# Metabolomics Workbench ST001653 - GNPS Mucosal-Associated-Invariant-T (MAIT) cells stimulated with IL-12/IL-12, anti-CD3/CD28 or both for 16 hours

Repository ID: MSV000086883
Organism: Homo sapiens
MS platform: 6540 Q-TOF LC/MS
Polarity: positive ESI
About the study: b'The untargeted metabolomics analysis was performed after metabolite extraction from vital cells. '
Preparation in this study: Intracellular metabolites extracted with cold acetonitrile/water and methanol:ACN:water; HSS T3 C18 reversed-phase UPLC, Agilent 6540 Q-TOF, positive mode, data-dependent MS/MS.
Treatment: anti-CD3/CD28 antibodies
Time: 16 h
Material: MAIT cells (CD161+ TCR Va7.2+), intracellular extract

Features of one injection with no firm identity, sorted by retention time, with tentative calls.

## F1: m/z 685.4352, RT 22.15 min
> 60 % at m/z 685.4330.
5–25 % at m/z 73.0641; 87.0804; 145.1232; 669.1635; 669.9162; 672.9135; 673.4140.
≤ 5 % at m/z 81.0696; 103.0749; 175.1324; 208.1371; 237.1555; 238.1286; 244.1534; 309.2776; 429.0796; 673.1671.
Fragments with one fitting formula: 87.0804 C5H11O+, 81.0696 C6H9+.

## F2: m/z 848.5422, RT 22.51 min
> 60 % at m/z 780.5470.
25–60 % at m/z 781.5520.
5–25 % at m/z 86.0961 [C5H12N+]; 89.0602; 145.0609; 355.0644; 466.3099 [C33H40NO+]; 575.3197; 597.4849; 623.7699; 674.5231; 679.3954; 709.4788; 782.5594; 817.5285; 830.5626; 831.5309; 848.5386 [C45H80NNaO10P+ precursor].
Tentative composition C45H80NNaO10P+. Another ion of the same compound would help confirm this.

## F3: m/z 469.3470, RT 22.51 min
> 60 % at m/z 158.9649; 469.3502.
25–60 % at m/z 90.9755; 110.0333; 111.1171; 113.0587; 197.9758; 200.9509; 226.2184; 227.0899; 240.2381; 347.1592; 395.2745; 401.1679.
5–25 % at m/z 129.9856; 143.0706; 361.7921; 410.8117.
Fragments with one fitting formula: 143.0706 C7H11O3+, 111.1171 C8H15+.

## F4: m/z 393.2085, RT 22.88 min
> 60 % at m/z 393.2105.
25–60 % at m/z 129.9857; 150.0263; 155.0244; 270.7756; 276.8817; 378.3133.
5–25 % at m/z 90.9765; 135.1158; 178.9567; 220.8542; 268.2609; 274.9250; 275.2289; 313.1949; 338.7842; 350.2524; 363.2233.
Fragments with one fitting formula: 135.1158 C10H15+.

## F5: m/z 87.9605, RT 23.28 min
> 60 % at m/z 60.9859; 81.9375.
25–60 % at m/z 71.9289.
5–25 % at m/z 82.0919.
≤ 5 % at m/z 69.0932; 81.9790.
Reads as inorganic or metal-containing ion.

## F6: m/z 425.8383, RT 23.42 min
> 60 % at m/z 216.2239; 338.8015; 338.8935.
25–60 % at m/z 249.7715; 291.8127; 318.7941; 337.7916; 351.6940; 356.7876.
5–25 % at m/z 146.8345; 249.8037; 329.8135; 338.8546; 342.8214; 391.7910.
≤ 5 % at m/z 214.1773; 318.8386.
Reads as inorganic or metal-containing ion.

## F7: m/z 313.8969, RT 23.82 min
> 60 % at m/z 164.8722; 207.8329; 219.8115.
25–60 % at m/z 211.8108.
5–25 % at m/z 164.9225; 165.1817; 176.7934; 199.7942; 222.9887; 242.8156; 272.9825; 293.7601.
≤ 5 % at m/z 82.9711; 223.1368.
Reads as inorganic or metal-containing ion.
